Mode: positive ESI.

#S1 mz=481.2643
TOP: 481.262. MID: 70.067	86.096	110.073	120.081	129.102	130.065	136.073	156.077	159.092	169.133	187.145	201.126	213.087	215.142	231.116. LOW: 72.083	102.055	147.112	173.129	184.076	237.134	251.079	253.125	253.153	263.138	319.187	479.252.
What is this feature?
Ion formula probably C21H38N4NaO7+. Another ion of the same compound would help confirm this. Confidence 0.73. Retention time: 226 s.
Peaks: 481.262 = C21H38N4NaO7+ precursor; 319.187 = C14H27N2O6+; 263.138 = C14H19N2O3+; 253.153 = C11H22N2NaO3+; 237.134 = C10H21O6+; 215.142 = C13H17N3+•; 213.087 = C9H13N2O4+; 201.126 = C12H18NaO+; 184.076 = C12H10NO+; 173.129 = C8H17N2O2+; 169.133 = C9H17N2O+; 159.092 = C10H11N2+; 156.077 = C6H10N3O2+; 147.112 = C6H15N2O2+; 136.073 = C6H11NNaO+; 130.065 = C9H8N+; 129.102 = C6H13N2O+; 120.081 = C8H10N+; 102.055 = C4H8NO2+; 86.096 = C5H12N+

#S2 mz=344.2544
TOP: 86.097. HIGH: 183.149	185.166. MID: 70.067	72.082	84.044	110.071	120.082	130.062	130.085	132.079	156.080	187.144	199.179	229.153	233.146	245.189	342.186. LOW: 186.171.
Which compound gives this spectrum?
Ion C17H34N3O4+, likely [M+H]+ of C17H33N3O4; structure open. A better scan would help confirm this. Confidence 0.77. Retention time: 228 s.
Peaks: 187.144 = C9H19N2O2+; 185.166 = C10H21N2O+; 183.149 = C10H19N2O+; 156.080 = C11H10N+; 130.085 = C6H12NO2+; 130.062 = C4H8N3O2+; 110.071 = C5H8N3+; 86.097 = C5H12N+; 84.044 = C4H6NO+

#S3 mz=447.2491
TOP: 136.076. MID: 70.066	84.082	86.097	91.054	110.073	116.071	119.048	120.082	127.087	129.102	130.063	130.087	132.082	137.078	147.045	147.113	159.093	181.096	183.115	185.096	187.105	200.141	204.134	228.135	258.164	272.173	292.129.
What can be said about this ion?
Low-mass fragments fit 147.113 C6H15N2O2+, 136.076 C8H10NO+, 130.087 C6H12NO2+, 127.087 C6H11N2O+, 116.071 C5H10NO2+, 91.054 C7H7+, 86.097 C5H12N+. Possible markers: 136.076 (tyrosine immonium), 86.097 (leucine or isoleucine immonium). Retention time: 231 s.

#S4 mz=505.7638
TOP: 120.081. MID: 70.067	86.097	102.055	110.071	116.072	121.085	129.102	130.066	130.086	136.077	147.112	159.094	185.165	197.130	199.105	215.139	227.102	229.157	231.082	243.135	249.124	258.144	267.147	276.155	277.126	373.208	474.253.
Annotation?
Low-mass fragments fit 120.081 C8H10N+, 110.071 C5H8N3+, 102.055 C4H8NO2+. Possible markers: 120.081 (phenylalanine immonium). Retention time: 238 s.

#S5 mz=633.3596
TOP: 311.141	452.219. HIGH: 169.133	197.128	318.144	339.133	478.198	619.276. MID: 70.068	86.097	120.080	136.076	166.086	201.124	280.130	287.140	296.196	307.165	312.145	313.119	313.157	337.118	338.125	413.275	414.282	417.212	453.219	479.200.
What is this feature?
Ion C31H49N6O8+, likely [M+H]+ of C31H48N6O8; structure open. Class: Polypeptides. A better scan would help confirm this. Confidence 0.88. Retention time: 240 s.
Peaks: 479.200 = C21H29N5O8+•; 452.219 = C27H32O6+•; 417.212 = C18H31N3O8+•; 414.282 = C17H40N3O8+; 413.275 = C20H37N4O5+; 337.118 = C19H17N2O4+; 318.144 = C14H18N6O3+•; 313.157 = C21H19N3+•; 311.141 = C21H17N3+•; 307.165 = C16H23N2O4+; 296.196 = C15H26N3O3+; 287.140 = C16H19N2O3+; 280.130 = C13H18N3O4+; 201.124 = C9H17N2O3+; 197.128 = C10H17N2O2+; 169.133 = C9H17N2O+; 166.086 = C9H12NO2+; 136.076 = C8H10NO+; 120.080 = C8H10N+; 86.097 = C5H12N+
Ranked candidates for C31H48N6O8 [M+H]+: CC(C)C(NC(=O)C(NC(=O)C(NC(=O)C1CCCN1C(=O)C(Cc1ccc(O)cc1)NC(=O)CN)C(C)C)C(C)C)C(=O)O (in silico) 0.16; none of these 0.84

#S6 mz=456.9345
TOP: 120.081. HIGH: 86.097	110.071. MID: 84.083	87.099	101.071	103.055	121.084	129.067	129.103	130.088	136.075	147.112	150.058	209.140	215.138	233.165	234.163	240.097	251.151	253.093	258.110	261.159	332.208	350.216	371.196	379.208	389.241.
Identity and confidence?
Low-mass fragments fit 136.075 C8H10NO+, 129.103 C6H13N2O+, 120.081 C8H10N+, 110.071 C5H8N3+, 101.071 C4H9N2O+, 86.097 C5H12N+. Possible markers: 120.081 (phenylalanine immonium), 110.071 (histidine immonium), 86.097 (leucine or isoleucine immonium). Retention time: 253 s.

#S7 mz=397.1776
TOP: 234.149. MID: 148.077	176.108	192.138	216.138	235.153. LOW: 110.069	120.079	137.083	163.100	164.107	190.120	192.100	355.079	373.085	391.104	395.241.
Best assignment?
Ion formula probably C19H29N2O5S+. Confidence 0.56. Retention time: 253 s.
Peaks: 234.149 = C14H20NO2+; 216.138 = C14H18NO+; 192.138 = C12H18NO+; 176.108 = C11H14NO+; 148.077 = C9H10NO+

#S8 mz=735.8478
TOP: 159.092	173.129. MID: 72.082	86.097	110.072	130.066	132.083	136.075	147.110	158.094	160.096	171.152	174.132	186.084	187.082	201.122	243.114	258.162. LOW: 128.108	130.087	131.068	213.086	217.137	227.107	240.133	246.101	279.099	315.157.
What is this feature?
Low-mass fragments fit 173.129 C8H17N2O2+, 159.092 C10H11N2+, 130.066 C9H8N+. Possible markers: 159.092 (tryptophan immonium), 130.066 (indole methylene). Retention time: 254 s.

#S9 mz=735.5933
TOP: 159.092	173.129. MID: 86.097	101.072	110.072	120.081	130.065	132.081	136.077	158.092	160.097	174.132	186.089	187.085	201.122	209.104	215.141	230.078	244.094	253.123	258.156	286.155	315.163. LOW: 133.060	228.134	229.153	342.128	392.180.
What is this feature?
Low-mass fragments fit 173.129 C8H17N2O2+, 159.092 C10H11N2+, 132.081 C9H10N+, 130.065 C9H8N+, 120.081 C8H10N+, 86.097 C5H12N+. Possible markers: 159.092 (tryptophan immonium), 130.065 (indole methylene), 86.097 (leucine or isoleucine immonium). Retention time: 255 s.

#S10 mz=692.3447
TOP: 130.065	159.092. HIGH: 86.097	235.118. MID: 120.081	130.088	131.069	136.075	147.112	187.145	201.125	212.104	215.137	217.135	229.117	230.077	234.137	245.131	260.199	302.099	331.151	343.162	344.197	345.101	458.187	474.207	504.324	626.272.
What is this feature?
Low-mass fragments fit 159.092 C10H11N2+, 130.065 C9H8N+, 120.081 C8H10N+. Possible markers: 159.092 (tryptophan immonium), 130.065 (indole methylene). Retention time: 264 s.

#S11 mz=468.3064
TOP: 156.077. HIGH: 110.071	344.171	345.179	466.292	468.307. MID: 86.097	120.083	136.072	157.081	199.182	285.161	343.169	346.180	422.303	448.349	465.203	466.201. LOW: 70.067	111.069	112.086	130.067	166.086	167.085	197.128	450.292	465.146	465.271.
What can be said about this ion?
Ion formula probably C24H42N3O6+. A better scan would help confirm this. Retention time: 266 s.

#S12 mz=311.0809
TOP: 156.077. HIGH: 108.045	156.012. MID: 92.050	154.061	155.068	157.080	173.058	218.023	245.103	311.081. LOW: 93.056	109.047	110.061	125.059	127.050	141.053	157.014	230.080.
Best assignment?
[M+H]+ of C12H14N4O4S, probably Sulfadimethoxine, COc1cc(NS(=O)(=O)c2ccc(N)cc2)nc(OC)n1. Class: Benzene and substituted derivatives. Confidence 0.79. Retention time: 269 s.
Peaks: 311.081 = C12H15N4O4S+ precursor; 245.103 = C12H13N4O2+ (loss of H2O2S); 218.023 = C6H8N3O4S+ (piece *S(=O)(=O)Nc1cc(OC)nc(OC)n1); 156.077 = C6H10N3O2+ (piece *Nc1cc(OC)nc(OC)n1); 156.012 = C6H6NO2S+ (piece *S(=O)(=O)c1ccc(N)cc1); 154.061 = C6H8N3O2+ (piece *Nc1cc(OC)nc(OC)n1); 108.045 = C6H6NO+; 92.050 = C6H6N+ (piece *c1ccc(N)cc1)
Ranked candidates for C12H14N4O4S [M+H]+: Sulfadimethoxine, COc1cc(NS(=O)(=O)c2ccc(N)cc2)nc(OC)n1 0.79; sulphamoprine, COc1cc(OC)nc(NS(=O)(=O)c2ccc(N)cc2)n1 0.09; Sulfadoxine, COc1ncnc(NS(=O)(=O)c2ccc(N)cc2)c1OC 0.05; none of these 0.07

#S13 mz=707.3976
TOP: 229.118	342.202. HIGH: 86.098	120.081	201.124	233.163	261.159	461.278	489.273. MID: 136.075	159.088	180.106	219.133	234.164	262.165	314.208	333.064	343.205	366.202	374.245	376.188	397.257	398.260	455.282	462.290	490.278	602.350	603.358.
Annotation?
Ion C34H55N6O10+, likely [M+H]+ of C34H54N6O10; structure open. Confidence 0.86. Retention time: 270 s.
Peaks: 455.282 = C17H39N6O8+; 398.260 = C15H36N5O7+; 397.257 = C18H33N6O4+; 374.245 = C21H32N3O3+; 366.202 = C18H28N3O5+; 314.208 = C15H28N3O4+; 261.159 = C13H19N5O+•; 229.118 = C10H17N2O4+; 201.124 = C9H17N2O3+; 159.088 = C5H11N4O2+; 136.075 = C8H10NO+; 120.081 = C8H10N+

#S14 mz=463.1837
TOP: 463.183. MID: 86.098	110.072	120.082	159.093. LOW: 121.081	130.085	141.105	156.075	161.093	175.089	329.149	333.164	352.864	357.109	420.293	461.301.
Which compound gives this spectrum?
Composition C24H28N2NaO6+; not identified further. Another ion of the same compound would help confirm this. Retention time: 275 s.

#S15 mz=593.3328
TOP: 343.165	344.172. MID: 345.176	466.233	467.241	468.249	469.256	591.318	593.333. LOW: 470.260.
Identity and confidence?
Ion C33H45N4O6+, likely [M+H]+ of C33H44N4O6; structure open. Retention time: 277 s.

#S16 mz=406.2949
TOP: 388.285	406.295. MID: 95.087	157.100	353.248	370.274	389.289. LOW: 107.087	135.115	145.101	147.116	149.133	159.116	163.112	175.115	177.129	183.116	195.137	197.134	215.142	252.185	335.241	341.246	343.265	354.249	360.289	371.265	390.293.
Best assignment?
Composition C24H40NO4+; not identified further. A better scan would help confirm this. Confidence 0.93. Retention time: 278 s.
Peaks: 406.295 = C24H40NO4+ precursor; 388.285 = C24H38NO3+ (loss of H2O); 370.274 = C24H36NO2+ (loss of 2 H2O); 360.289 = C23H38NO2+ (loss of CH2O2); 353.248 = C24H33O2+ (loss of 2 H2O + NH3); 197.134 = C15H17+; 195.137 = C12H19O2+; 159.116 = C12H15+; 149.133 = C11H17+; 147.116 = C11H15+; 145.101 = C11H13+
Ranked candidates for C24H39NO4 [M+H]+: CC(CCC(=O)O)C1CCC2C3C(O)CC4CC(N)CCC4(C)C3CC(=O)C12C 0.08; CC(CCC(N)=O)C1CCC2C3C(O)CC4CC(O)C=CC4(C)C3CC(O)C12C 0.04; none of these 0.88

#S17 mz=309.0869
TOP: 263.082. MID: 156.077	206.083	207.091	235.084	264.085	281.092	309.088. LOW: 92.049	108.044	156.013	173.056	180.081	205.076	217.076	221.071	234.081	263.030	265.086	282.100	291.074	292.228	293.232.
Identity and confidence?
[M+H]+ of C17H12N2O4, probably Flazin, O=C(O)c1cc2c([nH]c3ccccc32)c(-c2ccc(CO)o2)n1. Class: Harmala alkaloids. Confidence 0.80. Retention time: 279 s.
Peaks: 309.088 = C17H13N2O4+ precursor; 281.092 = C16H13N2O3+ (loss of CO); 263.082 = C16H11N2O2+ (loss of CH2O2); 207.091 = C14H11N2+; 206.083 = C14H10N2+•; 205.076 = C14H9N2+
Ranked candidates for C17H12N2O4 [M+H]+: Flazin, O=C(O)c1cc2c([nH]c3ccccc32)c(-c2ccc(CO)o2)n1 0.80; none of these 0.20

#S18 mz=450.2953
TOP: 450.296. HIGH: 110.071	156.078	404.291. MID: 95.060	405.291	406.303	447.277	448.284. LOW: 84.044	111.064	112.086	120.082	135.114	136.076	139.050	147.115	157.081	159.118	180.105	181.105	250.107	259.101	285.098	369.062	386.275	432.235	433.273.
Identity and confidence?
Ion C24H40N3O5+, likely [M+H]+ of C24H39N3O5; structure open. Class: Carboxylic acids and derivatives. Confidence 0.77. Retention time: 282 s.
Peaks: 450.296 = C24H40N3O5+ precursor; 404.291 = C23H38N3O3+ (loss of CH2O2); 250.107 = C13H16NO4+; 156.078 = C6H10N3O2+; 139.050 = C6H7N2O2+; 136.076 = C8H10NO+; 110.071 = C5H8N3+; 95.060 = C5H7N2+; 84.044 = C4H6NO+

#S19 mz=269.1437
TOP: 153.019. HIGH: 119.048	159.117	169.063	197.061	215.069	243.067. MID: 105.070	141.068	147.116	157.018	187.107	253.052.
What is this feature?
Low-mass fragments fit 159.117 C12H15+. Retention time: 296 s.

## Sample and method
Source: Mus musculus
MS platform: maXis
Preparation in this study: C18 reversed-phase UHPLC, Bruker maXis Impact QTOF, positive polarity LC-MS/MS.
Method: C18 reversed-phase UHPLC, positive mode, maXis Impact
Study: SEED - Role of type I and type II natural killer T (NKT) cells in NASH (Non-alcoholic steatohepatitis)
